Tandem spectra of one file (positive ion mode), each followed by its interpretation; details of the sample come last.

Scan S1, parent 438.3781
(89.0588, 6.4)|(133.0853, 23.0)|(141.0947, 4.4)|(239.1492, 100.0) C10H23O6+|(403.2267, 5.0)|(403.2565, 7.5)|(403.3231, 10.0)|(421.2455, 7.6)|(421.3158, 7.6)|(421.3500, 35.6) C23H49O6+ (loss of NH3)|(438.3764, 71.0) C23H52NO6+ (precursor)
Result: Ion C23H52NO6+, likely [M+NH4]+ of C23H48O6; structure open. Eluted at 73 s.
Structure candidates for C23H48O6 [M+NH4]+, most likely first: 2-[2-[2-[2-(2-tridecoxyethoxy)ethoxy]ethoxy]ethoxy]ethanol, CCCCCCCCCCCCCOCCOCCOCCOCCOCCO: 11%; CCCCCCCCCCCC(C)OCCOCCOCCOCCOCCO (in silico): 6%; none of these: 83%

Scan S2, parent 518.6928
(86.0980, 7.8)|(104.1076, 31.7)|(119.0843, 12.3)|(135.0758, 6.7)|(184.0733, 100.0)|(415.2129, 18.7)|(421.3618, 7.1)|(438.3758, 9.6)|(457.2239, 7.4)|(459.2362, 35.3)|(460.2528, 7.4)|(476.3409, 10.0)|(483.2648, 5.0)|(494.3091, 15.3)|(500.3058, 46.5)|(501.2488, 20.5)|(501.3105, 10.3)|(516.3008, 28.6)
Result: Fragments with one fitting formula: 104.1076 C5H14NO+, 86.0980 C5H12N+. Eluted at 76 s.

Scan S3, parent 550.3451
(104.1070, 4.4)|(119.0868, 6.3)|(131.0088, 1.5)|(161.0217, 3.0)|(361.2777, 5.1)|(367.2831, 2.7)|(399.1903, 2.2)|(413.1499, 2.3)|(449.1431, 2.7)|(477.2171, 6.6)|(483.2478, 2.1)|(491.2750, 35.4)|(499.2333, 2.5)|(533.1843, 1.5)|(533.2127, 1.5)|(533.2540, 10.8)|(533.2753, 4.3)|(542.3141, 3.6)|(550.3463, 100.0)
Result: Mass differences fit C3H9N to 491.2750. Fragments with one fitting formula: 119.0868 C9H11+, 104.1070 C5H14NO+. Eluted at 76 s.

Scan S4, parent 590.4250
(89.0596, 1.5)|(133.0851, 3.2)|(165.0888, 1.2)|(177.1109, 1.5)|(221.1402, 0.9)|(247.2045, 2.4) C17H27O+|(291.2303, 6.5) C19H31O2+|(335.2536, 1.1)|(359.2020, 0.9)|(415.2092, 1.3)|(447.2567, 2.9) C22H39O9+|(529.3732, 1.1) C29H53O8+ (loss of C2H7NO)|(531.2432, 7.2)|(573.3970, 23.4) C31H57O9+ (loss of NH3)|(588.5098, 1.0)|(590.4220, 100.0) C31H60NO9+ (precursor)
Result: [M+NH4]+ of C31H56O9; a weak lead is CCCCCCCCCc1ccc(OCCOCCOCCOCCOCCOCCOCCOCCO)cc1 or something close to it. Eluted at 84 s.
Structure candidates for C31H56O9 [M+NH4]+, most likely first: CCCCCCCCCc1ccc(OCCOCCOCCOCCOCCOCCOCCOCCO)cc1: 43%; CCCCCCC(C)(C)c1ccc(OCCOCCOCCOCCOCCOCCOCCOCCO)cc1: 11%; CCCCC(CCCC)c1ccc(OCCOCCOCCOCCOCCOCCOCCOCCO)cc1: 4%; CCC(C)CCC(CC)c1ccc(OCCOCCOCCOCCOCCOCCOCCOCCO)cc1: 4%; none of these: 38%

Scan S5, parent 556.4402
(89.0606, 6.1) C4H9O2+|(133.0858, 12.4) C6H13O3+|(177.1117, 7.0) C8H17O4+|(327.2001, 2.0) C14H31O8+|(371.2271, 49.6) C16H35O9+|(498.3436, 7.1)|(526.3019, 2.2)|(539.4124, 7.3) C28H59O9+ (loss of NH3)|(556.4395, 100.0) C28H62NO9+ (precursor)
Result: [M+NH4]+ of C28H58O9; probably Octaethylene glycol monododecyl ether, CCCCCCCCCCCCOCCOCCOCCOCCOCCOCCOCCOCCO or a near isomer. Eluted at 94 s.
Structure candidates for C28H58O9 [M+NH4]+, most likely first: Octaethylene glycol monododecyl ether, CCCCCCCCCCCCOCCOCCOCCOCCOCCOCCOCCOCCO: 71%; none of these: 29%

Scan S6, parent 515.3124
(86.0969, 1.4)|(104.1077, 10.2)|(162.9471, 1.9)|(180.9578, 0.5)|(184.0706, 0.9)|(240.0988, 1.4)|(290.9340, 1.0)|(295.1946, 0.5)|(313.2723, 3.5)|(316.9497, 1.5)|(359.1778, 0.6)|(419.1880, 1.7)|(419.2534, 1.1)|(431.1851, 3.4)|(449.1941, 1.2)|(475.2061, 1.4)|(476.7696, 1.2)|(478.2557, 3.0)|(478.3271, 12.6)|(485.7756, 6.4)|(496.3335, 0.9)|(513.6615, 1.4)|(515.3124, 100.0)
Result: Fragments with one fitting formula: 104.1077 C5H14NO+, 86.0969 C5H12N+. Eluted at 96 s.

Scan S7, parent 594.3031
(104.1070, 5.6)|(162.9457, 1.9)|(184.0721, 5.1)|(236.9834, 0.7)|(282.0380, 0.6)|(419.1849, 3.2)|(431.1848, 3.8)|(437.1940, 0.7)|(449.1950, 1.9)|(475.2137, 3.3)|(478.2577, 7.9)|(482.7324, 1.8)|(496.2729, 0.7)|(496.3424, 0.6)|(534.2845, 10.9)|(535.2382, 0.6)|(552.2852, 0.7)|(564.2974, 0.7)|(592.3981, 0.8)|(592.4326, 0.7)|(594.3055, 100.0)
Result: Formula candidates: C29H49NNaO8S+ (score 0.11, explains 86%). Mass differences fit C2H4O2 to 534.2845. Fragments with one fitting formula: 104.1070 C5H14NO+. Eluted at 96 s.

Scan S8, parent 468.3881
(89.0601, 11.4)|(133.0852, 19.3)|(177.1111, 10.2)|(283.1744, 87.2) C12H27O7+|(451.3607, 26.0) C24H51O7+ (loss of NH3)|(468.3871, 100.0) C24H54NO7+ (precursor)
Result: [M+NH4]+ of C24H50O7; a weak lead is Hexaethylene glycol monododecyl ether, CCCCCCCCCCCCOCCOCCOCCOCCOCCOCCO or something close to it. Class: Organooxygen compounds. Eluted at 101 s.
Structure candidates for C24H50O7 [M+NH4]+, most likely first: Hexaethylene glycol monododecyl ether, CCCCCCCCCCCCOCCOCCOCCOCCOCCOCCO: 27%; CCCCCCCCCCC(C)OCCOCCOCCOCCOCCOCCO (in silico): 4%; CCCCCCCC(CCCC)OCCOCCOCCOCCOCCOCCO: 3%; none of these: 66%

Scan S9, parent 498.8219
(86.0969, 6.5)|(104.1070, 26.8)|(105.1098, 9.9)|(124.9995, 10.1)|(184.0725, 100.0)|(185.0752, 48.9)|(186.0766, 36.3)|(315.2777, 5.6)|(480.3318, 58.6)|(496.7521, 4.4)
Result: Fragments with one fitting formula: 104.1070 C5H14NO+, 86.0969 C5H12N+. Eluted at 101 s.

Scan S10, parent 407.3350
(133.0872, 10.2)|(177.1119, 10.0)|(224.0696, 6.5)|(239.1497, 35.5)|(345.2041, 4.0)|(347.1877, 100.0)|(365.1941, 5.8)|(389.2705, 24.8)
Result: Ion C22H47O6+, likely [M+H]+ of C22H46O6; structure open. Some main peaks are unassigned, so the spectrum may be mixed. Eluted at 106 s.

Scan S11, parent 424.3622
(89.0607, 16.7)|(133.0861, 25.4)|(177.1115, 7.2)|(195.1222, 4.0) C8H19O5+|(239.1488, 100.0) C10H23O6+|(407.3352, 48.4) C22H47O6+ (loss of NH3)|(424.3626, 70.6) C22H50NO6+ (precursor)
Result: [M+NH4]+ of C22H46O6; probably Laureth-5, CCCCCCCCCCCCOCCOCCOCCOCCOCCO or a near isomer. Eluted at 106 s.
Structure candidates for C22H46O6 [M+NH4]+, most likely first: Laureth-5, CCCCCCCCCCCCOCCOCCOCCOCCOCCO: 78%; CCCCCCCCCCC(C)OCCOCCOCCOCCOCCO: 4%; none of these: 18%

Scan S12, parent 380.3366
(89.0607, 16.9)|(133.0865, 20.0)|(151.0963, 4.2) C6H15O4+|(177.1119, 5.1)|(195.1230, 100.0) C8H19O5+|(320.1976, 4.6)|(363.3095, 62.4) C20H43O5+ (loss of NH3)|(380.3353, 35.2) C20H46NO5+ (precursor)
Result: [M+NH4]+ of C20H42O5; probably 3,6,9,12-Tetraoxatetracosan-1-ol, CCCCCCCCCCCCOCCOCCOCCOCCO or a near isomer. Class: Organooxygen compounds. Eluted at 109 s.
Structure candidates for C20H42O5 [M+NH4]+, most likely first: 3,6,9,12-Tetraoxatetracosan-1-ol, CCCCCCCCCCCCOCCOCCOCCOCCO: 79%; 2-[2-[2-[2-(3-methylundecoxy)ethoxy]ethoxy]ethoxy]ethanol, CCCCCCCCC(C)CCOCCOCCOCCOCCO: 4%; none of these: 17%

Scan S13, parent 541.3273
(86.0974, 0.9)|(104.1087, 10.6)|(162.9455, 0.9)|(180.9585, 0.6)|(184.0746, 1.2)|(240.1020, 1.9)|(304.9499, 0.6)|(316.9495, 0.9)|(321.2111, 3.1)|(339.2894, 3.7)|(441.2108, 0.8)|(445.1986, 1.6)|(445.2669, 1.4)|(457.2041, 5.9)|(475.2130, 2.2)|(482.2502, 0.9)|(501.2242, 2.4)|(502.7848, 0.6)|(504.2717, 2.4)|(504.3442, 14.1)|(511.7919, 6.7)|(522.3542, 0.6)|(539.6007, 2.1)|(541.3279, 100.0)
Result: Fragments with one fitting formula: 104.1087 C5H14NO+, 86.0974 C5H12N+. Eluted at 109 s.

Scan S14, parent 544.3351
(104.1088, 11.0)|(146.9822, 5.0) C2H5NaO4P+|(339.2899, 7.6)|(485.2631, 95.2) C23H43NaO7P+ (loss of C3H9N)|(544.3353, 100.0) C26H52NNaO7P+ (precursor)
Result: A weak lead: LPC 18:1, C26H52NO7P, [M+Na]+. This ion alone may not settle the call. Eluted at 109 s.

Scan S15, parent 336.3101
(89.0609, 27.8)|(133.0865, 8.3)|(151.0967, 100.0) C6H15O4+|(319.2850, 36.5) C18H39O4+ (loss of NH3)|(336.3134, 25.6) C18H42NO4+ (precursor)
Result: [M+NH4]+ of C18H38O4; probably Triethylene Glycol Monododecyl Ether, CCCCCCCCCCCCOCCOCCOCCO or a near isomer. Eluted at 111 s.
Structure candidates for C18H38O4 [M+NH4]+, most likely first: Triethylene Glycol Monododecyl Ether, CCCCCCCCCCCCOCCOCCOCCO: 80%; 2-[2-[2-(10-methylundecoxy)ethoxy]ethoxy]ethanol, CC(C)CCCCCCCCCOCCOCCOCCO: 3%; none of these: 17%

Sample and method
Species: Rattus norvegicus
Sample: method: reversed phase LC-QTOF; genotype: high capacity runner; time: 52 weeks of diet; treatment: caloric restriction 40%; feeding state: Fast; material: plasma
Data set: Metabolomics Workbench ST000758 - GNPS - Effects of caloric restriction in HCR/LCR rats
